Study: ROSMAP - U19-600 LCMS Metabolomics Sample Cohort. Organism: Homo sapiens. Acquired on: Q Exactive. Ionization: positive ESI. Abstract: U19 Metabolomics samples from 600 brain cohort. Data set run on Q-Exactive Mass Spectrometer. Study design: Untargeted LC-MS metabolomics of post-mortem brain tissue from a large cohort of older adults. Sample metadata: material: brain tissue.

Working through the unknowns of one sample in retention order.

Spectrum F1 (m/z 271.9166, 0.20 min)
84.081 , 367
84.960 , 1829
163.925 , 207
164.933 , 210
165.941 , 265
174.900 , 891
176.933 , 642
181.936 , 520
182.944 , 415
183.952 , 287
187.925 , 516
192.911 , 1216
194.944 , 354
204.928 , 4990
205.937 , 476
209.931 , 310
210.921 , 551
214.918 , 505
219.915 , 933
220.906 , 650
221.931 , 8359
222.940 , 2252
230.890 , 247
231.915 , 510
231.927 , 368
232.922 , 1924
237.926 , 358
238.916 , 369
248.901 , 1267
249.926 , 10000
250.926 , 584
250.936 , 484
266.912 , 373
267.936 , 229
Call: Likely inorganic or metal-containing ion.

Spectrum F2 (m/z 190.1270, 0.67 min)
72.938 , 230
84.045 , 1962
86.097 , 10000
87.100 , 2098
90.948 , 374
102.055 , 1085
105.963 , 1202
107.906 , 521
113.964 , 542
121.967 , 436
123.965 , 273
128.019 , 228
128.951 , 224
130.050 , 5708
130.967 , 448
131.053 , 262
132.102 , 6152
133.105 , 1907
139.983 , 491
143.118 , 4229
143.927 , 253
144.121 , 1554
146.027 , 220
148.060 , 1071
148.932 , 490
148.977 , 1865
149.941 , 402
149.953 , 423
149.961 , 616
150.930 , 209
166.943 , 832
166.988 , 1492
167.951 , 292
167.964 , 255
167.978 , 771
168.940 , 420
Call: Ion C8H17N2O3+, likely [M+H]+ of C8H16N2O3; structure open. Likely class: Carboxylic acids and derivatives. The selected precursor is its M+1 isotope peak.

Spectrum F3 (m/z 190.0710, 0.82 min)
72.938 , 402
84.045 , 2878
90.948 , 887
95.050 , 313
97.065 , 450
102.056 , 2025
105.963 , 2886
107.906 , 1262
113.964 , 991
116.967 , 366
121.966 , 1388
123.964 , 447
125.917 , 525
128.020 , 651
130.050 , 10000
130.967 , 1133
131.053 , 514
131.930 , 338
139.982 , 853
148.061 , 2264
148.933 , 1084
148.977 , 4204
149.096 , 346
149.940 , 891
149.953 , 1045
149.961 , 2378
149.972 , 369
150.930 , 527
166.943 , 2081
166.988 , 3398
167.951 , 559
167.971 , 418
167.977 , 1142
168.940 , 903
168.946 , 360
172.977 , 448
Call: Composition C7H12NO5+; not identified further. A better scan would help confirm this. Some main peaks are unassigned, so the spectrum may be mixed.

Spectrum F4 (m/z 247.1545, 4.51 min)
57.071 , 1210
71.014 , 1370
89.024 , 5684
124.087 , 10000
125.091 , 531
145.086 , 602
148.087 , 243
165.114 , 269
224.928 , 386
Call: Composition C12H23O5+; not identified further.

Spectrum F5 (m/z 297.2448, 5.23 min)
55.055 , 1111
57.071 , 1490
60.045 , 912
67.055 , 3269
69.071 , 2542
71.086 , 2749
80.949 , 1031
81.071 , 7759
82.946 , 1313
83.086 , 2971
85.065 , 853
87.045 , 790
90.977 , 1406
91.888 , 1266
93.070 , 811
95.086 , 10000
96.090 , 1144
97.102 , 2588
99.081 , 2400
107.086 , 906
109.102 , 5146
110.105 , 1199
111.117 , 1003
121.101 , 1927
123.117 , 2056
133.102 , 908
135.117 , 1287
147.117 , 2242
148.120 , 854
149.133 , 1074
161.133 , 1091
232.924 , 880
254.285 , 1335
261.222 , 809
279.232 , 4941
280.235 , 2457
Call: By mass alone: 109.102 C8H13+, 107.086 C8H11+, 99.081 C6H11O+, 97.102 C7H13+, 95.086 C7H11+, 93.070 C7H9+, 87.045 C4H7O2+, 85.065 C5H9O+, 83.086 C6H11+.

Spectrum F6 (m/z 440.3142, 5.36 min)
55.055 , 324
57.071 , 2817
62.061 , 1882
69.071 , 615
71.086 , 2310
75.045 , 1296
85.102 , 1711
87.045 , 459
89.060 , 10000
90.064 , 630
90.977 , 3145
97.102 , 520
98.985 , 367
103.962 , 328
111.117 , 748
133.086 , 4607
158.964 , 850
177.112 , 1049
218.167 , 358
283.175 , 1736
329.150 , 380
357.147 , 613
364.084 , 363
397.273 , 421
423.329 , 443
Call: By mass alone: 133.086 C6H13O3+, 111.117 C8H15+, 89.060 C4H9O2+, 85.102 C6H13+.

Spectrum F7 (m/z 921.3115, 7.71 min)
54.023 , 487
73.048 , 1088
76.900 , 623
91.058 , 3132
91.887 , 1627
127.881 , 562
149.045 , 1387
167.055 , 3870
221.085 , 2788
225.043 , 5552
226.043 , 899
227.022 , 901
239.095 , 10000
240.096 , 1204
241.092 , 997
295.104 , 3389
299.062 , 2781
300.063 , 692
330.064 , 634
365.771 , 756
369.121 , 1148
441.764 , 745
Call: Likely siloxane background ion.

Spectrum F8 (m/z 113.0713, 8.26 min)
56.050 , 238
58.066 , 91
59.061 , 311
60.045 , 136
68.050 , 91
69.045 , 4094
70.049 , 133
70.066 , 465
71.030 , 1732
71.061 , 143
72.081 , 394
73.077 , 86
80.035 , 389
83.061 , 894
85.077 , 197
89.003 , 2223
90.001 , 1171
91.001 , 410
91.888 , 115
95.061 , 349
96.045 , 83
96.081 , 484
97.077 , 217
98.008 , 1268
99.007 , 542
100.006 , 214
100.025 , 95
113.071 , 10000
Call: Ion C5H9N2O+, likely [M+H]+ of C5H8N2O; structure open.

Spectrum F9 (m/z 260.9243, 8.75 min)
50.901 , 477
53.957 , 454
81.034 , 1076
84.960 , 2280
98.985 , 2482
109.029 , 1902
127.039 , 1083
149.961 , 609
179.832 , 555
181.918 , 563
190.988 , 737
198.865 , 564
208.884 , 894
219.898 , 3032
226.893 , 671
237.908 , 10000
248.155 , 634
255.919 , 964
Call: Likely inorganic or metal-containing ion.

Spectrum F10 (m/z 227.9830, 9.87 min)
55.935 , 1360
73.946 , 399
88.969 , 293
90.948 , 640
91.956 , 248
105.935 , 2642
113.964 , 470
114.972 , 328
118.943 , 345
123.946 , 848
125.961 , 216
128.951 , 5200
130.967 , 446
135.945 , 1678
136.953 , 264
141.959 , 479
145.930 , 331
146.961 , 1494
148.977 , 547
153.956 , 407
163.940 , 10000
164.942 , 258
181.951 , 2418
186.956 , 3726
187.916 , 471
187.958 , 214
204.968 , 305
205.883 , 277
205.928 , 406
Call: Likely inorganic or metal-containing ion.
